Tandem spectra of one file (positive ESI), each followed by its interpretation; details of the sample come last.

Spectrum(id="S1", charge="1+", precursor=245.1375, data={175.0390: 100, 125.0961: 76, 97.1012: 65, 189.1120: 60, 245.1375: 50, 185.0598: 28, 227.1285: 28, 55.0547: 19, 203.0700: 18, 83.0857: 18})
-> Neutral losses: C6H10O5 to 83.0857. Best ion formula, uncertain: C12H21O5+. Confidence 0.61. Retention 2.4 min.

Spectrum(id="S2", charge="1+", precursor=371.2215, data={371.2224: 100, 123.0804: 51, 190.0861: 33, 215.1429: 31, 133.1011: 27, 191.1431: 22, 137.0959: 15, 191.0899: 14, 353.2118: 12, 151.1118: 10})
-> Neutral losses: H2O to 353.2118. Best ion formula, uncertain: C23H31O4+. Confidence 0.72. Retention 2.4 min.

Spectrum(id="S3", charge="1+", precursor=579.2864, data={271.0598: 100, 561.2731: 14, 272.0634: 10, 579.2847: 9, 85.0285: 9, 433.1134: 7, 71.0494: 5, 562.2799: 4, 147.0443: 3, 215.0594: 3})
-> Small ions: 85.0285 C4H5O2+, 71.0494 C4H7O+. Candidate ion formulas, none certain: C36H39N2O5+, score 0.48. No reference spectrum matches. Retention 2.4 min.

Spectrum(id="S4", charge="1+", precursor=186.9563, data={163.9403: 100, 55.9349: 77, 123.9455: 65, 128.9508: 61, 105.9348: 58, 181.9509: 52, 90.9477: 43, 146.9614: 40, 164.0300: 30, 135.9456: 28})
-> Likely inorganic or metal-containing ion. Confidence 0.80. Retention 2.4 min.

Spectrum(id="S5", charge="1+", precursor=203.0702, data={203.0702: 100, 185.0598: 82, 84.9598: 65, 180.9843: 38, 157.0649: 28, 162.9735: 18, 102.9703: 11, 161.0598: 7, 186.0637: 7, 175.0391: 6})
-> Neutral losses: H2O to 185.0598, CH2O2 to 157.0649. Ion C12H11O3+, likely [M+H]+ of C12H10O3; structure open. Retention 2.4 min.

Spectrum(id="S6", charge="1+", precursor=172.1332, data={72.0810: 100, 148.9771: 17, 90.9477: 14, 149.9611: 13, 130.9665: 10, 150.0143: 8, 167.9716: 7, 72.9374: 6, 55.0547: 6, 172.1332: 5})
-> Best ion formula, uncertain: C9H18NO2+. Confidence 0.87. Retention 2.4 min.

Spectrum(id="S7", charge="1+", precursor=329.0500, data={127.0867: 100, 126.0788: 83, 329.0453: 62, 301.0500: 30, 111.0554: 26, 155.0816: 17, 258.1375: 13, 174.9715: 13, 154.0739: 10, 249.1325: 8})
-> Small ions: 127.0867 C6H11N2O+, 111.0554 C5H7N2O+. No formula scored well. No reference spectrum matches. Retention 2.4 min.

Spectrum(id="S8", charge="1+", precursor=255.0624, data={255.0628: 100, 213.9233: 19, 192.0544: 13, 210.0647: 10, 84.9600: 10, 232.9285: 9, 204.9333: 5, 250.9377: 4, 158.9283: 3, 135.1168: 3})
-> Ion formula C13H12NaO4+; adduct and structure open. Another ion of the same compound would help confirm this. Retention 2.4 min.

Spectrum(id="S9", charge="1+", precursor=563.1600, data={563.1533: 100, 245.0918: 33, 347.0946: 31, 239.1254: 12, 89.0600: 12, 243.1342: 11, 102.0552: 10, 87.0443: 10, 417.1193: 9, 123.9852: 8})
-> Small ions: 102.0552 C4H8NO2+, 89.0600 C4H9O2+, 87.0443 C4H7O2+. Commonly read as 89.0600 (polyethylene glycol unit), though other structures fit. No formula scored well. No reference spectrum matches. Retention 2.5 min.

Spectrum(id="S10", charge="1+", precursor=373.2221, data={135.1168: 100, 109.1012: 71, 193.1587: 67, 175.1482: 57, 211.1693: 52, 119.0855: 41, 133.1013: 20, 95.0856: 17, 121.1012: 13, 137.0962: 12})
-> Neutral losses: C6H10O5 to 211.1693, C6H12O6 to 193.1587. Ion C19H33O7+, likely [M+H]+ of C19H32O7; structure open. Confidence 0.98. Retention 2.5 min.
Structure candidates for C19H32O7 [M+H]+, most likely first: CC1=CC(=O)CC(C)(C)C1CCC(C)OC1OC(CO)C(O)C(O)C1O 0.12; none of these 0.88

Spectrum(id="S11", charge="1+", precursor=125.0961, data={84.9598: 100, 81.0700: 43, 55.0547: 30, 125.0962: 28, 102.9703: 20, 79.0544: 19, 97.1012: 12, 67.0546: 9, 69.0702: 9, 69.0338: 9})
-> Neutral losses: CO to 97.1012, C2H6O to 79.0544. Ion C8H13O+, likely [M+H]+ of C8H12O; structure open. Retention 2.5 min.

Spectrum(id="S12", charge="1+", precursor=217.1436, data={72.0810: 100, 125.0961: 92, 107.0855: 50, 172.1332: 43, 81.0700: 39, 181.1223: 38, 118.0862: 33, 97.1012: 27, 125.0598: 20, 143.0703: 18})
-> Neutral losses: 2 H2O to 181.1223. Ion C11H21O4+, likely [M+H]+ of C11H20O4; structure open. Class: Oxolanes. Confidence 0.90. Retention 2.5 min.
Structure candidates for C11H20O4 [M+H]+, most likely first: CCC(O)CC1CCC(C(C)C(=O)O)O1 0.21; CC(O)C(C)C1CCC(C(C)C(=O)O)O1 (in silico) 0.09; 4,6-dihydroxy-3,5,7,8-tetramethyloxocan-2-one, CC1OC(=O)C(C)C(O)C(C)C(O)C1C 0.05; 4-hydroxy-7-[(2R)-2-hydroxybutyl]-3-methyloxepan-2-one, CCC(O)CC1CCC(O)C(C)C(=O)O1 0.03; none of these 0.62

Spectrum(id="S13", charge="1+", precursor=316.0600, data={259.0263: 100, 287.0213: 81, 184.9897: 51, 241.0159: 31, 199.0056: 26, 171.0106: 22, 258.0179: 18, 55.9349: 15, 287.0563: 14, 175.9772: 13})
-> Reads as iron adduct ion (FeC12H20O6+). Confidence 0.89. Retention 2.5 min.

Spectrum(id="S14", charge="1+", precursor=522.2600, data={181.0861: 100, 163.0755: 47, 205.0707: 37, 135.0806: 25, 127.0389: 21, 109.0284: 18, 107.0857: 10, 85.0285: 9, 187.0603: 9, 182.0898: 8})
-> Small ions: 135.0806 C9H11O+, 127.0389 C6H7O3+, 109.0284 C6H5O2+, 107.0857 C8H11+, 85.0285 C4H5O2+. Candidate ion formulas, none certain: C29H36N3O6+, score 0.29. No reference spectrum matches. Retention 2.5 min.

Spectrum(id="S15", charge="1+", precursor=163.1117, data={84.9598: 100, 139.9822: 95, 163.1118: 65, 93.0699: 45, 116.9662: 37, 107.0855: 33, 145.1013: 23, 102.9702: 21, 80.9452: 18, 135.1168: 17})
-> Neutral losses: H2O to 145.1013, CO to 135.1168. Ion formula C11H15O+; adduct and structure open. Much of the strong signal is not assigned to this ion. Retention 2.5 min.

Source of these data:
Acquired on: Q-Exactive plus
Method: MS1 resolution 17K, TOP8
Dose: concentration level 1
Material: NIH standard mixture
Run type: standard
Dataset: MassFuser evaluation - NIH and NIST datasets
